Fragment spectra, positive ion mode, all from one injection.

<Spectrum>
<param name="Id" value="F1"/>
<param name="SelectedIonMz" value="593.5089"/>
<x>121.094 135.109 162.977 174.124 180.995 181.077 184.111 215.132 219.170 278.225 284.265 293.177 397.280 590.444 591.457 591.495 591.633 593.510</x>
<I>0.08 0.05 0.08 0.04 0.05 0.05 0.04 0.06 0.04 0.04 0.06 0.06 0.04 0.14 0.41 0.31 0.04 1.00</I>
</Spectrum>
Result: Tentative composition C35H70NaO5+. Another ion of the same compound would help confirm this. Observed at 11.2 min.

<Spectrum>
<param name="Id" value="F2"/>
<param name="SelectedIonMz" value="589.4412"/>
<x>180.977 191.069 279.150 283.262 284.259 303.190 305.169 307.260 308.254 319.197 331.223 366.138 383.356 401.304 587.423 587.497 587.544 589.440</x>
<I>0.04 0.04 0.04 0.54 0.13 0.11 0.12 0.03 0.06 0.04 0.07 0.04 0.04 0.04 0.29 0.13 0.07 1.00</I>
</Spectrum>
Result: No confident match or formula. Observed at 11.3 min.

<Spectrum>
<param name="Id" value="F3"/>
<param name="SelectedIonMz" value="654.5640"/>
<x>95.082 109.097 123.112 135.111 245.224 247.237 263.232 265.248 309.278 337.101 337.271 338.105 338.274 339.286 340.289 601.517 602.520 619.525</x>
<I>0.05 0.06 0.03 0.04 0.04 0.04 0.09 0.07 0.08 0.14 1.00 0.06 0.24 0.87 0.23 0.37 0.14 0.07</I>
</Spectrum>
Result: Tentative composition C39H76NO6+. Observed at 11.3 min.

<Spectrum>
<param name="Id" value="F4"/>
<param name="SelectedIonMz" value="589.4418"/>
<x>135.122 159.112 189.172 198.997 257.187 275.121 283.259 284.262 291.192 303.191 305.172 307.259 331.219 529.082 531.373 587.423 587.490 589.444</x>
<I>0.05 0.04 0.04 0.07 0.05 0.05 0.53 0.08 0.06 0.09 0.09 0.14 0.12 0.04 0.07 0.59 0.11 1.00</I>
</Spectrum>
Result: Tentative composition C36H61O6+. A better scan would help confirm this. Much of the strong signal is not assigned to this ion. Observed at 11.3 min.

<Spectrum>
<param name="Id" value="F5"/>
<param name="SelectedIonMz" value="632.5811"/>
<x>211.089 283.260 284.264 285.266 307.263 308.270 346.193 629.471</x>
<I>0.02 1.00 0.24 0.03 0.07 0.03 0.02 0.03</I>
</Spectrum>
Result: The ion is C37H78NO6+. A better scan would help confirm this. Much of the strong signal is not assigned to this ion. Observed at 11.3 min.

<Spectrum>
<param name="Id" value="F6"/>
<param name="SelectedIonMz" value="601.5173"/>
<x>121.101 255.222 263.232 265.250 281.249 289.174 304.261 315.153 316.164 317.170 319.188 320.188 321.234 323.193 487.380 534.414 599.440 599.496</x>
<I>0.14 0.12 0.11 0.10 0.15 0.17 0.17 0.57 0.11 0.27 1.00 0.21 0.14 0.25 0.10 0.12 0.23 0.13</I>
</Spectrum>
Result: Tentative composition C39H69O4+. Much of the strong signal is not assigned to this ion. Observed at 11.3 min.

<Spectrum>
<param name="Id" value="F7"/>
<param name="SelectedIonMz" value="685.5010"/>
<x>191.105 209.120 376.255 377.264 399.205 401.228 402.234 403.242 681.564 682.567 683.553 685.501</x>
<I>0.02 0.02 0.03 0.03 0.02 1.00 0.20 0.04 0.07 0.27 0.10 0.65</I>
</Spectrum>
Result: Tentative composition C40H70NaO7+. Observed at 11.4 min.
Fragment ions: 401.228: C22H34NaO5+; 402.234: C22H35NaO5+•; 685.501: C40H70NaO7+ (precursor)

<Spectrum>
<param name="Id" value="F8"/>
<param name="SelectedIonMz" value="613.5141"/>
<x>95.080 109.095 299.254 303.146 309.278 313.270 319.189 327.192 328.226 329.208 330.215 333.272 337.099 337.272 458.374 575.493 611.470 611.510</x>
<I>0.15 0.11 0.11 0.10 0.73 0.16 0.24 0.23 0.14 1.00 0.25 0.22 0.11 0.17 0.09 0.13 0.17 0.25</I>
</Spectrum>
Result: C38H70NaO4+; most likely C38H70O4 as [M+Na]+. No structure assigned. Observed at 11.4 min.
Fragment ions: 309.278: C20H37O2+; 329.208: C19H30NaO3+; 330.215: C19H31NaO3+•
Candidates for C38H70O4 [M+Na]+, with the chance of each: 47% Polyoxyethylene dioleate, CCCCCCCCC=CCCCCCCCC(=O)OCCOC(=O)CCCCCCCC=CCCCCCCCC; 13% Coixenolide, CCCCCCC=CCCCCCCCCCC(=O)OC(C)C(C)OC(=O)CCCCCCCC=CCCCCCC; 40% other

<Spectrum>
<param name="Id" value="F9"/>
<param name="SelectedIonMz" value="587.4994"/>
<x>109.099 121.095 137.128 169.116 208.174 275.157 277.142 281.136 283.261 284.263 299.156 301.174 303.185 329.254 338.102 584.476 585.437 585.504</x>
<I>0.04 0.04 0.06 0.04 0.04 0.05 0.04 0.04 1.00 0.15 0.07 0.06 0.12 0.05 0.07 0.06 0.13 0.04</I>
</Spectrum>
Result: Tentative composition C36H68NaO4+. A better scan would help confirm this. Observed at 11.4 min.
Fragment ions: 283.261: C18H35O2+

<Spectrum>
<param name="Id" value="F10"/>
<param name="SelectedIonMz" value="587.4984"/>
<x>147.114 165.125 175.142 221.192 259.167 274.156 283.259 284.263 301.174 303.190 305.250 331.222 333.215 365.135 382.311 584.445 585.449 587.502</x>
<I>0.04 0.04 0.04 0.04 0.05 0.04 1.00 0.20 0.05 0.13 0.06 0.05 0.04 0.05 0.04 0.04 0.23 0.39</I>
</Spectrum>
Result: Tentative composition C36H68NaO4+. Much of the strong signal is not assigned to this ion. Observed at 11.5 min.

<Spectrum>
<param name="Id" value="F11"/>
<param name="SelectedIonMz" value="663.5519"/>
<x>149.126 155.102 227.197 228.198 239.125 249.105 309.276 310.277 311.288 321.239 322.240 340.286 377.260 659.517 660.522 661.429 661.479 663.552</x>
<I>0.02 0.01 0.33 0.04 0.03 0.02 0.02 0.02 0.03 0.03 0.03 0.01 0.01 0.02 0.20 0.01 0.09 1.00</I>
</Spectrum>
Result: Tentative composition C41H75O6+. A better scan would help confirm this. Observed at 11.5 min.

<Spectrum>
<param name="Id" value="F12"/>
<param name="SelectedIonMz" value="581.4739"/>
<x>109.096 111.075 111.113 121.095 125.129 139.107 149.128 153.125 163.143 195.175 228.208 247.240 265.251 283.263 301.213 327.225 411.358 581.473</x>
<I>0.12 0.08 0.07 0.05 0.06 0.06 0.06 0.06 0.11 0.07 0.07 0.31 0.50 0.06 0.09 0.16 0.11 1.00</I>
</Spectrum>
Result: C33H66NaO6+; most likely C33H66O6 as [M+Na]+. No structure assigned. Likely class: Fatty Acyls. Another ion of the same compound would help confirm this. Observed at 11.5 min.
Fragment ions: 153.125: C8H18NaO+; 265.251: C18H33O+; 283.263: C18H35O2+; 581.473: C33H66NaO6+ (precursor)

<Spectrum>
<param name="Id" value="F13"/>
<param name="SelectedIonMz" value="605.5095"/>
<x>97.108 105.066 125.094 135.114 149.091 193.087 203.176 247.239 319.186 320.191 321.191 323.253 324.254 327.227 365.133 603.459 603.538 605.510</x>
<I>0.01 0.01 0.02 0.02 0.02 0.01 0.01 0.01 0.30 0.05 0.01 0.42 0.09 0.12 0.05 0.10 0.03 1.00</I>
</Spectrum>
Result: Tentative composition C36H70NaO5+. Another ion of the same compound would help confirm this. Observed at 11.5 min.
Fragment ions: 125.094: C6H14NaO+; 323.253: C18H36NaO3+; 605.510: C36H70NaO5+ (precursor)

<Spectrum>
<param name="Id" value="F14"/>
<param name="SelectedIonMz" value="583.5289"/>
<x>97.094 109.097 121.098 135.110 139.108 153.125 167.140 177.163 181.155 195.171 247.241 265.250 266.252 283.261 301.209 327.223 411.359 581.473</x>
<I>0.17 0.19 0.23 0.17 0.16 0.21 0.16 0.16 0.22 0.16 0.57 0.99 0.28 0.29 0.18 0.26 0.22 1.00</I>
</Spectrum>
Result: The ion is C36H71O5+. Much of the strong signal is not assigned to this ion. Observed at 11.5 min.

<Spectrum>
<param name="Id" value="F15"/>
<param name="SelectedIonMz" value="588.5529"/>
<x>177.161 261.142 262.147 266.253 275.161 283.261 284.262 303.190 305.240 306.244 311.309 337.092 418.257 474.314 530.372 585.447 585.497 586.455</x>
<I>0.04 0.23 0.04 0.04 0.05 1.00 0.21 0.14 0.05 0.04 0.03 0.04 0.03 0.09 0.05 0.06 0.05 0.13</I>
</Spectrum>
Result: Tentative composition C35H74NO5+. A better scan would help confirm this. Observed at 11.5 min.

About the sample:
Species: Homo sapiens
Instrument: maXis
Study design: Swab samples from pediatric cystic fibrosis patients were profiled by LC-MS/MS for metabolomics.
Clinical group: pediatric cystic fibrosis
Method: maXis LC-MS/MS
Project: Pediatric CF samples
Keywords: Cystic fibrosis, pediatric
